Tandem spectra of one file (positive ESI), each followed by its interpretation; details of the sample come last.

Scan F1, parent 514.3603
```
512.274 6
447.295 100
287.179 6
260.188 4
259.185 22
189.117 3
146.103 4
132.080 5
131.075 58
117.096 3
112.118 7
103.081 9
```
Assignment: Ion C24H52NO10+, likely [M+NH4]+ of C24H48O10; structure open. A better scan would help confirm this. (p = 0.72). Retention time: 5.2 min.
Peak formulas, by exact mass: 447.295 = C23H43O8+ (CH9NO2 lost)
Possible structures for C24H48O10 [M+NH4]+ (probability): CC(O)COC(C)COC(C)COC(C)COC(C)COC(C)COC(C)COC(C)C(=O)O (in silico) (13%); not listed (87%)

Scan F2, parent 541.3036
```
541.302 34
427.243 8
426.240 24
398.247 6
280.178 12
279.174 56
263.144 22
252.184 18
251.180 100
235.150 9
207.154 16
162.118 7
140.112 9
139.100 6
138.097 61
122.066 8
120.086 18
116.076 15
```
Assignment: Ion C29H41N4O6+, likely [M+H]+ of C29H40N4O6; structure open. (p = 0.71). Retention time: 5.2 min.
Peak formulas, by exact mass: 541.302 = C29H41N4O6+ precursor; 426.240 = C24H32N3O4+; 263.144 = C19H19O+; 251.180 = C19H23+; 235.150 = C18H19+

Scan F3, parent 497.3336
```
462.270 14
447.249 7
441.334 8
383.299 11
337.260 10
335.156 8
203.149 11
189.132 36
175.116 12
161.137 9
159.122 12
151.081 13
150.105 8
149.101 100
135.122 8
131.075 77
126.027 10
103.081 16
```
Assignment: Best ion formula, uncertain: C24H49O10+. Another ion of the same compound would help confirm this. Much of the strong signal is not assigned to this ion. Retention time: 5.2 min.

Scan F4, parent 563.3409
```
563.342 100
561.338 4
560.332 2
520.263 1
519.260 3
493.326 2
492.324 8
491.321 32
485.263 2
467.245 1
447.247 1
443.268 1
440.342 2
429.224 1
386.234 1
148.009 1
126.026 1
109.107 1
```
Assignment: Best ion formula, uncertain: C27H51N2O8S+. A better scan would help confirm this. (p = 0.63). Retention time: 5.3 min.
Peak formulas, by exact mass: 491.321 = C24H47N2O6S+ (C3H4O2 lost); 485.263 = C25H41O7S+ (C2H10N2O lost); 440.342 = C25H46NO5+; 429.224 = C20H33N2O8+
Possible structures for C27H50N2O8S [M+H]+ (probability): C[N+](C)(C)CC(CC(=O)[O-])OC(=O)CCCCCCCC=CCCCCCCCC(=O)NCCS(=O)(=O)O (in silico) (12%); not listed (88%)

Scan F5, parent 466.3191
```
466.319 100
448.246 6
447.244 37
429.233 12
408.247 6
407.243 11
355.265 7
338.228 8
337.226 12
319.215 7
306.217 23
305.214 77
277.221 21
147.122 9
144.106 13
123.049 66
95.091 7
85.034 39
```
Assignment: Ion C26H44NO6+, likely [M+H]+ of C26H43NO6; structure open. Retention time: 5.3 min.

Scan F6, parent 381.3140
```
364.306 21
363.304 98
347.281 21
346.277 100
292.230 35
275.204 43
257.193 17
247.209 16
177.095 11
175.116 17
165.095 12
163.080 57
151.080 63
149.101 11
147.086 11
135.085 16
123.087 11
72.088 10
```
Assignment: Best ion formula, uncertain: C22H41N2O3+. A better scan would help confirm this. Retention time: 5.3 min.

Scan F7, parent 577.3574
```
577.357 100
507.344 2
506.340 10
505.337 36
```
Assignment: Ion C27H54NaO11+, likely [M+Na]+ of C27H54O11; structure open. Another ion of the same compound would help confirm this. (p = 0.80). Retention time: 5.5 min.

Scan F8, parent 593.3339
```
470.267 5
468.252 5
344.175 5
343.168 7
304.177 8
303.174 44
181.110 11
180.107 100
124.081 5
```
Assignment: Ion formula C33H45N4O6+; adduct and structure open. Retention time: 5.5 min.

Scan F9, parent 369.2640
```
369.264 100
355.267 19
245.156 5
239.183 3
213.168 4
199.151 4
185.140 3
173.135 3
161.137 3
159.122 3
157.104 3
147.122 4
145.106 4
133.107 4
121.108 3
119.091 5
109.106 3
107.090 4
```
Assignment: Best ion formula, uncertain: C21H37O5+. A better scan would help confirm this. Retention time: 5.5 min.

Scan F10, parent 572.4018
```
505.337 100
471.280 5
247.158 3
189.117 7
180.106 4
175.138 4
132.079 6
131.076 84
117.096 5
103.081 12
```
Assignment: Ion C27H58NO11+, likely [M+NH4]+ of C27H54O11; structure open. Class: Organooxygen compounds. A better scan would help confirm this. (p = 0.90). Retention time: 5.5 min.
Peak formulas, by exact mass: 505.337 = C26H49O9+ (CH9NO2 lost); 471.280 = C21H43O11+
Possible structures for C27H54O11 [M+NH4]+ (probability): CC(O)COC(C)COC(C)COC(C)COC(C)COC(C)COC(C)COC(C)COC(C)C(=O)O (in silico) (19%); CC(O)COC(C)COC(C)COC(C)C(=O)OC(C)COC(C)COC(C)COC(C)COC(C)CO (6%); CC(O)COC(C)COC(C)COC(C)COC(C)COC(C)COC(C)COC(C)COCCC(=O)O (3%); not listed (72%)

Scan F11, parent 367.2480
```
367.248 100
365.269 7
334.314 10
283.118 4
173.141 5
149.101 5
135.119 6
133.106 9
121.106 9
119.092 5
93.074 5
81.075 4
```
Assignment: Best ion formula, uncertain: C19H36NaO5+. Another ion of the same compound would help confirm this. Retention time: 5.6 min.

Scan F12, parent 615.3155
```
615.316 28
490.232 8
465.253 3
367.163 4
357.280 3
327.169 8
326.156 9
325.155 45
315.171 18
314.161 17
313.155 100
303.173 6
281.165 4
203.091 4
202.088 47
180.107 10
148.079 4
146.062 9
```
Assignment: [M+Na]+ of C33H44N4O6; best candidate, uncertain: Urobilinogen, CCC1=C(C)C(Cc2[nH]c(Cc3[nH]c(CC4NC(=O)C(C)=C4CC)c(C)c3CCC(=O)O)c(CCC(=O)O)c2C)NC1=O. (p = 0.56). Retention time: 5.6 min.
Peak formulas, by exact mass: 615.316 = C33H44N4NaO6+ precursor; 490.232 = C26H33N3NaO5+; 202.088 = C12H12NO2+; 146.062 = C9H8NO+
Possible structures for C33H44N4O6 [M+Na]+ (probability): Urobilinogen, CCC1=C(C)C(Cc2[nH]c(Cc3[nH]c(CC4NC(=O)C(C)=C4CC)c(C)c3CCC(=O)O)c(CCC(=O)O)c2C)NC1=O (56%); CCC1=C(C)C(Cc2[nH]c(Cc3[nH]c(CC4NC(=O)C(CC)=C4C)c(C)c3CCC(=O)O)c(CCC(=O)O)c2C)NC1=O (16%); not listed (28%)

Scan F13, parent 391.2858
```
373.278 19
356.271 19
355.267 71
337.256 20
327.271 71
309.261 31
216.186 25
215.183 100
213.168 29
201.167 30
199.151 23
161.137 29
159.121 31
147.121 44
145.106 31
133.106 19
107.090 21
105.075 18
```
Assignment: Ion formula C24H39O4+; adduct and structure open. A better scan would help confirm this. Much of the strong signal is not assigned to this ion. Retention time: 5.6 min.

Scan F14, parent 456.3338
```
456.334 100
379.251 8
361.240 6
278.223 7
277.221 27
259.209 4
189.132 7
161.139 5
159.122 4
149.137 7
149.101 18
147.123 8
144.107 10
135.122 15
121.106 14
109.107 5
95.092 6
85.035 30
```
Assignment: Best ion formula, uncertain: C25H46NO6+. Retention time: 5.6 min.

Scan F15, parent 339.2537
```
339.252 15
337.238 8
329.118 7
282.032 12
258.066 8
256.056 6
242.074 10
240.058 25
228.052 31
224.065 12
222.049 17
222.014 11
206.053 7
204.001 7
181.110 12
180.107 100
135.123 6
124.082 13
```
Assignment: Ion formula C18H36NaO4+; adduct and structure open. Another ion of the same compound would help confirm this. Much of the strong signal is not assigned to this ion. Retention time: 5.6 min.

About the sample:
Organism: Mus musculus
Mass spectrometer: impact
Preparation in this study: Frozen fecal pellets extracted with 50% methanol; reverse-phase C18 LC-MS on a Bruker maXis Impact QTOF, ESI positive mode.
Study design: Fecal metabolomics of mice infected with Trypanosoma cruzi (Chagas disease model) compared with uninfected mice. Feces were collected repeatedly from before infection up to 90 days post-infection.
Sample metadata: material: feces; health: healthy; infection phase: post; method: LC-MS C18 positive ESI, maXis Impact; extract: 50% methanol; latitude and longitude as deposited: 32.84 N, 117.26 W; treatment: uninfected control; time: day 35 post-infection
Keywords: Chagas, fecal, Trypanosoma cruzi
Accession: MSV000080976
